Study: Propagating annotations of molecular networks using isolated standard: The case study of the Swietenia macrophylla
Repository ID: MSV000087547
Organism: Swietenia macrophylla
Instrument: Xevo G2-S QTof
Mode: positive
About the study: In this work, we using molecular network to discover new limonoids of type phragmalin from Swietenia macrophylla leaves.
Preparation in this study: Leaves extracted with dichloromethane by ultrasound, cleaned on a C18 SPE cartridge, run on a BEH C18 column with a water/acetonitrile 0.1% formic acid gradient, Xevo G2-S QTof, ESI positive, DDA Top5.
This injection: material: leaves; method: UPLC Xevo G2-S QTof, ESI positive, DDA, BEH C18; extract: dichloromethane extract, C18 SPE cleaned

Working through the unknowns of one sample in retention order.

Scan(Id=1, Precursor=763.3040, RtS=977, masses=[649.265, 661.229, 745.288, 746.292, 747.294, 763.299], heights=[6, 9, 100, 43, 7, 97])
Tentative composition C41H47O14+.

Scan(Id=2, Precursor=745.2920, RtS=977, masses=[365.135, 461.157, 462.161, 479.168, 565.206, 566.209, 649.265, 650.268, 661.228, 745.287], heights=[17, 66, 9, 11, 100, 16, 51, 12, 7, 14], assignment=["", "", "", "", "C31H33O10+", "", "C36H41O11+ loss of C5H4O2", "", "C36H37O12+ loss of C5H8O", "C41H45O13+ (precursor)"])
Tentative composition C41H45O13+. This ion alone may not settle the call.

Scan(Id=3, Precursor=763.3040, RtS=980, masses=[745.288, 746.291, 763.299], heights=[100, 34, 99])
Tentative composition C41H47O14+.
